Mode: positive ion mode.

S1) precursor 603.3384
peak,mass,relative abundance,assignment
1,129.102,10000,
2,148.061,3218,C5H10NO4+
3,183.149,1473,C10H19N2O+
4,199.108,1238,C9H15N2O3+
5,199.181,4080,C11H23N2O+
6,201.123,1304,C9H17N2O3+
7,211.144,1176,C11H19N2O2+
8,215.140,1565,C10H19N2O3+
9,217.082,2023,C8H13N2O5+
10,226.156,1159,C11H20N3O2+
11,227.176,1608,C12H23N2O2+
12,228.171,1926,C11H22N3O2+
13,229.119,2937,C10H17N2O4+
14,230.114,1550,C9H16N3O4+
15,231.062,2440,C8H11N2O6+
16,245.077,4587,C9H13N2O6+
17,263.088,4170,C9H15N2O7+
18,287.136,1283,C11H19N4O5+
19,343.198,3623,
20,344.145,1898,C14H22N3O7+
21,358.161,1232,C15H24N3O7+
22,360.104,1620,C13H18N3O9+
23,376.173,2854,
24,378.115,4954,C13H20N3O10+
25,389.219,1334,C22H31NO5+•
26,475.241,1412,C20H35N4O9+
27,490.252,1235,C20H36N5O9+
28,603.336,9937,precursor
Call: C26H47N6O10+; most likely C26H46N6O10 as [M+H]+. No structure assigned. Retention 1.6 min.

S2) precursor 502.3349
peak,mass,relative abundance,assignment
1,110.071,459,C5H8N3+
2,129.102,1954,
3,143.118,321,C7H15N2O+
4,171.077,345,C7H11N2O3+
5,175.119,789,C6H15N4O2+
6,183.077,1016,C8H11N2O3+
7,183.150,224,C10H19N2O+
8,187.108,264,C8H15N2O3+
9,201.087,396,C8H13N2O4+
10,203.103,3079,C8H15N2O4+
11,204.106,358,
12,215.139,366,C10H19N2O3+
13,242.186,294,C12H24N3O2+
14,260.197,556,C12H26N3O3+
15,271.177,563,C12H23N4O3+
16,272.161,522,C12H22N3O4+
17,285.156,290,C12H21N4O4+
18,288.203,222,C12H26N5O3+
19,371.242,953,
20,372.224,327,C16H30N5O5+
21,372.246,342,
22,387.272,301,C17H35N6O4+
23,389.214,301,C15H29N6O6+
24,389.251,4133,C16H33N6O5+
25,390.255,475,
26,458.310,253,C20H40N7O5+ loss of C2H4O
27,485.272,255,
28,502.335,10000,precursor
Call: C22H44N7O6+; most likely C22H43N7O6 as [M+H]+. No structure assigned. This scan alone may not settle the call. Retention 1.6 min.

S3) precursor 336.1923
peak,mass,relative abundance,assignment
1,120.081,6562,C8H10N+
2,121.084,258,
3,189.124,841,C8H17N2O3+
4,219.150,10000,C13H19N2O+
5,220.153,712,
6,247.144,1462,C14H19N2O2+ loss of C3H7NO2
Call: Tentatively Phe-Val-Ala, CC(NC(=O)C(NC(=O)C(N)Cc1ccccc1)C(C)C)C(=O)O or a related isomer (C17H25N3O4, [M+H]+). Retention 1.6 min.
Ranked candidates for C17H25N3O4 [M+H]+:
  Phe-Val-Ala, CC(NC(=O)C(NC(=O)C(N)Cc1ccccc1)C(C)C)C(=O)O (0.35)
  none of these (0.65)

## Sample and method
Sample origin: Paenibacillus sp. BK673
Instrument: Q Exactive
Material: culture supernatant
Strain: Paenibacillus sp. BK673
Extract: methanol-water (1:1)
Medium: R2A
Method: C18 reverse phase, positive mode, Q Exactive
Data set: Populus trees 153 microbial isolates
MassIVE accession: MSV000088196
